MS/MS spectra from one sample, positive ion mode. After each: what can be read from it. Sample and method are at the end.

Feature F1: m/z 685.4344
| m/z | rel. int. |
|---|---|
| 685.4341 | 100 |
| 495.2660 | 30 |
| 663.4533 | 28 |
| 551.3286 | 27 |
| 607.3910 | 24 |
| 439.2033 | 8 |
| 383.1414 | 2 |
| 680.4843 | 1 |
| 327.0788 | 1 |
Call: Tentatively Tris(2,4-di-tert-butylphenyl)phosphate, CC(C)(C)c1ccc(OP(=O)(Oc2ccc(C(C)(C)C)cc2C(C)(C)C)Oc2ccc(C(C)(C)C)cc2C(C)(C)C)c(C(C)(C)C)c1 (C42H63O4P, [M+Na]+). Class: Organic phosphoric acids and derivatives. tR 455 s.
Peak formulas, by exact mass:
383.1414 = C22H24O4P+
439.2033 = C26H32O4P+
495.2660 = C30H40O4P+
551.3286 = C34H48O4P+
685.4341 = precursor
Structure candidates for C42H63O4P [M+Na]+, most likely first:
63% Tris(2,4-di-tert-butylphenyl)phosphate, CC(C)(C)c1ccc(OP(=O)(Oc2ccc(C(C)(C)C)cc2C(C)(C)C)Oc2ccc(C(C)(C)C)cc2C(C)(C)C)c(C(C)(C)C)c1
5% tris(3,5-ditert-butylphenyl) phosphate, CC(C)(C)c1cc(OP(=O)(Oc2cc(C(C)(C)C)cc(C(C)(C)C)c2)Oc2cc(C(C)(C)C)cc(C(C)(C)C)c2)cc(C(C)(C)C)c1
32% other

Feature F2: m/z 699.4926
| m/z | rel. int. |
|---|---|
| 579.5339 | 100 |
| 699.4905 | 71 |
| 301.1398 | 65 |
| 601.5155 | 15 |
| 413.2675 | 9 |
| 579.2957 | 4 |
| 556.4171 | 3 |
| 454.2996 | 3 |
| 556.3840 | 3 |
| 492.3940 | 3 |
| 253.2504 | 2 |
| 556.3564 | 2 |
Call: A weak lead: PA 34:0, C37H73O8P, [M+Na]+. tR 406 s.
Peak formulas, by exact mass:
413.2675 = C19H42O7P+
579.5339 = C35H72NaO4+
601.5155 = C37H70NaO4+ (H3PO4 lost)
699.4905 = precursor

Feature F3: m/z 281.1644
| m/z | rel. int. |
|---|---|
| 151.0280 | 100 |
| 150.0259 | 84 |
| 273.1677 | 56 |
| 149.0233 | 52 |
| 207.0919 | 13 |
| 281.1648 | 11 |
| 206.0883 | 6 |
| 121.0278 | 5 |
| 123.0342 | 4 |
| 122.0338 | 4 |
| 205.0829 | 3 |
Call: Best ion formula, uncertain: C16H23O4+. What was isolated is the M+2 isotope of that ion. tR 461 s.

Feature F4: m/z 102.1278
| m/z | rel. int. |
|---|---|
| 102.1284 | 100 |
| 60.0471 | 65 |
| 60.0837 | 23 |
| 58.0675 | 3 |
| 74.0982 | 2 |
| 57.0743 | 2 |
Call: Best ion formula, uncertain: C6H16N+. tR 453 s.

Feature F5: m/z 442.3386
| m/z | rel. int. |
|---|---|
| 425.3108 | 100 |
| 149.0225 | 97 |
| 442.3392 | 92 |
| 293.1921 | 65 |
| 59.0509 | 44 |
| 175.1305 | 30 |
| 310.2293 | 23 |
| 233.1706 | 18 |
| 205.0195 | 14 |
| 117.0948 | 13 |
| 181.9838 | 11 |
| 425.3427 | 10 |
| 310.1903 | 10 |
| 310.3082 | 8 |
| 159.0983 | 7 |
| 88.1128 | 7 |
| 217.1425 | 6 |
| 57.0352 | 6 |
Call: Best ion formula, uncertain: C21H48NO8+. This scan alone may not settle the call. tR 459 s.

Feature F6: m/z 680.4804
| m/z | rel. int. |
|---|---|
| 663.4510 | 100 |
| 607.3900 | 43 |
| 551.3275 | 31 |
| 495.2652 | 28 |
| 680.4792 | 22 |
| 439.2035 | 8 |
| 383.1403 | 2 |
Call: Likely Tris(2,4-di-tert-butylphenyl)phosphate, CC(C)(C)c1ccc(OP(=O)(Oc2ccc(C(C)(C)C)cc2C(C)(C)C)Oc2ccc(C(C)(C)C)cc2C(C)(C)C)c(C(C)(C)C)c1 (C42H63O4P, [M+NH4]+). Class: Organic phosphoric acids and derivatives. tR 455 s.
Peak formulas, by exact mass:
439.2035 = C26H32O4P+
495.2652 = C30H40O4P+
551.3275 = C34H48O4P+
607.3900 = C38H56O4P+ (C4H11N lost)
663.4510 = C42H64O4P+ (NH3 lost)
680.4792 = precursor
Structure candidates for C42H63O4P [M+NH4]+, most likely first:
73% Tris(2,4-di-tert-butylphenyl)phosphate, CC(C)(C)c1ccc(OP(=O)(Oc2ccc(C(C)(C)C)cc2C(C)(C)C)Oc2ccc(C(C)(C)C)cc2C(C)(C)C)c(C(C)(C)C)c1
4% tris(3,5-ditert-butylphenyl) phosphate, CC(C)(C)c1cc(OP(=O)(Oc2cc(C(C)(C)C)cc(C(C)(C)C)c2)Oc2cc(C(C)(C)C)cc(C(C)(C)C)c2)cc(C(C)(C)C)c1
23% other

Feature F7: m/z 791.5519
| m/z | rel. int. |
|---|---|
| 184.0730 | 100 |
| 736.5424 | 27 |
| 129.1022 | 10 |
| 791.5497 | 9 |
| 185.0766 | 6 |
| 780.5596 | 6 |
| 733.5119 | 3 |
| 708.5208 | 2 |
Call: A weak lead: PS 35:2, C41H76NO10P, [M+NH4]+. This scan alone may not settle the call. tR 458 s.
Peak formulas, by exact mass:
129.1022 = C6H13N2O+
184.0730 = C5H15NO4P+
791.5497 = precursor

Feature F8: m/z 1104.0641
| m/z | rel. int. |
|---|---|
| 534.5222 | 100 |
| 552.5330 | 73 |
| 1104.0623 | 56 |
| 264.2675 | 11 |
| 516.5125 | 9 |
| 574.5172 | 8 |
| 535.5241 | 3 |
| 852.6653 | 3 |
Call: Best ion formula, uncertain: C70H139N2O6+. Much of the strong signal is not assigned to this ion. tR 427 s.

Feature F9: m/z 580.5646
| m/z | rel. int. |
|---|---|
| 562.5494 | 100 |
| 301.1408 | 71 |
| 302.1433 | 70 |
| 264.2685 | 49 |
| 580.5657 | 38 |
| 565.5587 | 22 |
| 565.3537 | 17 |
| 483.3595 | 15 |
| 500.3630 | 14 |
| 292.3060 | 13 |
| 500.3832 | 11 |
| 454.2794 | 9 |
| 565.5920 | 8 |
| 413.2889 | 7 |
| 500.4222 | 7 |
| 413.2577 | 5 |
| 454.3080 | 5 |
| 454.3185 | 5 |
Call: Best ion formula, uncertain: C37H74NO3+. This scan alone may not settle the call. tR 462 s.

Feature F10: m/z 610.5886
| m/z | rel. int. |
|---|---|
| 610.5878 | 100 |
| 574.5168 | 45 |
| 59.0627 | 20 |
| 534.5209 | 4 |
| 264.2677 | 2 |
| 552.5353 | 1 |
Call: Reads as inorganic or metal-containing ion. tR 424 s.

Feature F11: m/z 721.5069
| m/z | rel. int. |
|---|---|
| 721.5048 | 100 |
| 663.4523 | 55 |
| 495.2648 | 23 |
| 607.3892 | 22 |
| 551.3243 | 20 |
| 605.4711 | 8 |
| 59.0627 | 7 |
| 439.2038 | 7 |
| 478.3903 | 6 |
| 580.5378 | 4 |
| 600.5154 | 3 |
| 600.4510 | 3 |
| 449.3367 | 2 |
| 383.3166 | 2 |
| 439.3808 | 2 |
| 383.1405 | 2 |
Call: Best ion formula, uncertain: C44H70N2O4P+. This ion alone may not settle the call. tR 465 s.
Peak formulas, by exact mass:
439.2038 = C26H32O4P+
495.2648 = C30H40O4P+
600.4510 = C37H63NO3P+
600.5154 = C42H66NO+
607.3892 = C38H56O4P+
663.4523 = C42H64O4P+ (C2H6N2 lost)
721.5048 = precursor

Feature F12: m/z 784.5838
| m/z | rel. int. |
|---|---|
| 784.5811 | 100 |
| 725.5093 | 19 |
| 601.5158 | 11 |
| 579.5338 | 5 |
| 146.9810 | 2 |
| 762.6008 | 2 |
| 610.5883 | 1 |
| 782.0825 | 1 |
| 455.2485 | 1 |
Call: Best ion formula, uncertain: C42H84NNaO8P+. tR 424 s.
Peak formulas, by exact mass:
146.9810 = C2H5NaO4P+
610.5883 = C40H77NNaO+
725.5093 = C39H75NaO8P+ (C3H9N lost)
784.5811 = precursor

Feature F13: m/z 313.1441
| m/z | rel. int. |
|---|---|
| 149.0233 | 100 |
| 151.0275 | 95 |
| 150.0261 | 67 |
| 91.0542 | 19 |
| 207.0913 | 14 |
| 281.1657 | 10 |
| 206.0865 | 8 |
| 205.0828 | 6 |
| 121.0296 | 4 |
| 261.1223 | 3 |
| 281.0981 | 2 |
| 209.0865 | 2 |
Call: [M+H]+ of C19H20O4; probably Benzyl butyl phthalate, CCCCOC(=O)c1ccccc1C(=O)OCc1ccccc1 or a near isomer. Much of the strong signal is not assigned to this ion. tR 446 s.

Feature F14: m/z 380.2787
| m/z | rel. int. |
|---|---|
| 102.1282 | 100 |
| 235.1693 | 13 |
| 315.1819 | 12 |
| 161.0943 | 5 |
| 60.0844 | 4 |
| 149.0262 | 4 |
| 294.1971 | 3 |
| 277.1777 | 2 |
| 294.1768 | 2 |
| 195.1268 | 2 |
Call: Best ion formula, uncertain: C22H38NO4+. This scan alone may not settle the call. tR 454 s.
Peak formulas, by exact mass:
102.1282 = C6H16N+
235.1693 = C15H23O2+

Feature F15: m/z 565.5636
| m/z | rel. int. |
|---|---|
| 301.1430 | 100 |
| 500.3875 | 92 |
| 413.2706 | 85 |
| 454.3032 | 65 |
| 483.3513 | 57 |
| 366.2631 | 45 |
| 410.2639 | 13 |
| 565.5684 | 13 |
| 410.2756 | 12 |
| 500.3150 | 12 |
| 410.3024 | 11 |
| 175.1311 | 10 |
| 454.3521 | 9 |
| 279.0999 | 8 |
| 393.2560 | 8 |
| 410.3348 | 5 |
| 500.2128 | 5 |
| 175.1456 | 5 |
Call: Best ion formula, uncertain: C36H73N2O2+. This scan alone may not settle the call. Much of the strong signal is not assigned to this ion. tR 462 s.

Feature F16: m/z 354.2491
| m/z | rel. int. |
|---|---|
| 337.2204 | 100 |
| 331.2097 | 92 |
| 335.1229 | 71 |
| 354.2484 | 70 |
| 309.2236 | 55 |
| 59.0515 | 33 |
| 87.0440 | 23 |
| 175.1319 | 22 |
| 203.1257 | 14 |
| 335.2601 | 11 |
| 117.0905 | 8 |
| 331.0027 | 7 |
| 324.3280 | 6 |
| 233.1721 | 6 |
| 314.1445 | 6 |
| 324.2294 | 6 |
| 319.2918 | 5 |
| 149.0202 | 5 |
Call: Best ion formula, uncertain: C16H36NO7+. This spectrum alone may not be enough to confirm it. Much of the strong signal is not assigned to this ion. tR 413 s.

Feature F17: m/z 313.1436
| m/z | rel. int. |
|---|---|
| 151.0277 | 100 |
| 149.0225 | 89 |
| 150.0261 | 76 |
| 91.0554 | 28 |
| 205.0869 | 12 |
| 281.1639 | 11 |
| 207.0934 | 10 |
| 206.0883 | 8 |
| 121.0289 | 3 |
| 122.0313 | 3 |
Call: The ion is C19H21O4+. This scan alone may not settle the call. Much of the strong signal is not assigned to this ion. tR 405 s.

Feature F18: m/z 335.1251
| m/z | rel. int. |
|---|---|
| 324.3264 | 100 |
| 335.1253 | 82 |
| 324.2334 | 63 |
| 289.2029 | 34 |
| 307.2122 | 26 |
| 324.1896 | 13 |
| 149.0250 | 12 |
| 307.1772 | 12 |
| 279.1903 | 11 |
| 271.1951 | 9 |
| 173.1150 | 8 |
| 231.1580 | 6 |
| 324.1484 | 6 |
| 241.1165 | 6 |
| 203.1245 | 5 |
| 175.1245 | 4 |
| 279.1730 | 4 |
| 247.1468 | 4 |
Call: The ion is C19H20NaO4+. This ion alone may not settle the call. Much of the strong signal is not assigned to this ion. tR 441 s.

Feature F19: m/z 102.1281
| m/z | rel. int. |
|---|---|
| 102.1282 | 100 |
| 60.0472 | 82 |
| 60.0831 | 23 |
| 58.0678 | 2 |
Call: Best ion formula, uncertain: C6H16N+. Much of the strong signal is not assigned to this ion. tR 410 s.

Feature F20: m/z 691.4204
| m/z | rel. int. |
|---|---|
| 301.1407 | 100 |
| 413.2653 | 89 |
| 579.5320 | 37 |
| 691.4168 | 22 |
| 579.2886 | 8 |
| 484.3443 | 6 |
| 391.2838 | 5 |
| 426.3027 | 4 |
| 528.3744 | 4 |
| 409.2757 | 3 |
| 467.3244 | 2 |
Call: Best ion formula, uncertain: C40H60NaO8+. tR 448 s.
Peak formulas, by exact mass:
301.1407 = C16H22NaO4+
391.2838 = C24H39O4+
413.2653 = C24H38NaO4+
691.4168 = precursor

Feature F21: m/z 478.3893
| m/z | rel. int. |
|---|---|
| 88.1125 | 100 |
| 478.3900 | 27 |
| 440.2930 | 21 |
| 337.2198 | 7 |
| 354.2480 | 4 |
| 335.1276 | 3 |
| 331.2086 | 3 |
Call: Best ion formula, uncertain: C29H52NO4+. Class: Steroids and steroid derivatives. tR 414 s.
Peak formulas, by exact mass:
88.1125 = C5H14N+
478.3900 = precursor

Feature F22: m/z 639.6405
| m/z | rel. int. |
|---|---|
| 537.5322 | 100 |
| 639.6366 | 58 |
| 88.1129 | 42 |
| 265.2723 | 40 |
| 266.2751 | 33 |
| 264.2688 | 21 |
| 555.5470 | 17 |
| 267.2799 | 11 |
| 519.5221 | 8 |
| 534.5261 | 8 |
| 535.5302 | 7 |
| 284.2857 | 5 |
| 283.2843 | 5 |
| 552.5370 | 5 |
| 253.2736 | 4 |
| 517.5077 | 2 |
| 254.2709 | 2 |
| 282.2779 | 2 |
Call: Reads as inorganic or metal-containing ion. This scan alone may not settle the call. tR 425 s.

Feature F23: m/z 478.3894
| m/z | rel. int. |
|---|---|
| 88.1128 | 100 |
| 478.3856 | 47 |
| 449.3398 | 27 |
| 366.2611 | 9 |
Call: Best ion formula, uncertain: C29H52NO4+. tR 443 s.
Peak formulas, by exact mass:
88.1128 = C5H14N+
478.3856 = precursor

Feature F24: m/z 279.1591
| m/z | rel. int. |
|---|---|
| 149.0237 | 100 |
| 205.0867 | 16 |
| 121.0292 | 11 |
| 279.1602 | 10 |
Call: Likely formula C16H22O4 ([M+H]+, ion C16H23O4+). Class: Benzene and substituted derivatives. tR 466 s.
Peak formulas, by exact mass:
121.0292 = C7H5O2+
149.0237 = C8H5O3+
205.0867 = C12H13O3+ (C4H10O lost)
279.1602 = precursor
Structure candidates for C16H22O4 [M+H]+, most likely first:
30% Octyl hydrogen phthalate, CCCCCCCCOC(=O)c1ccccc1C(=O)O
15% Dibutyl phthalate, CCCCOC(=O)c1ccccc1C(=O)OCCCC
5% Diisobutyl phthalate, CC(C)COC(=O)c1ccccc1C(=O)OCC(C)C
3% Butyl isobutyl phthalate, CCCCOC(=O)c1ccccc1C(=O)OCC(C)C
47% other

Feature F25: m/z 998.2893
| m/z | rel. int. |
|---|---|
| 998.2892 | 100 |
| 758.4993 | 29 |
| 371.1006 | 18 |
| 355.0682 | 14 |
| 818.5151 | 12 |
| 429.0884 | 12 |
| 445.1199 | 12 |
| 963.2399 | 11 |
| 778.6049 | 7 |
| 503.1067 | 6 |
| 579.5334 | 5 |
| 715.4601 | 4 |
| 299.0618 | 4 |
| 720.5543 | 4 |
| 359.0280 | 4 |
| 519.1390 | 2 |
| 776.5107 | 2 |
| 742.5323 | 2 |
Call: Reads as siloxane background ion. This scan alone may not settle the call. tR 434 s.

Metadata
Species: Mus musculus
Run details: material: lipid standards; run type: standard; method: QTOF positive mode
Project: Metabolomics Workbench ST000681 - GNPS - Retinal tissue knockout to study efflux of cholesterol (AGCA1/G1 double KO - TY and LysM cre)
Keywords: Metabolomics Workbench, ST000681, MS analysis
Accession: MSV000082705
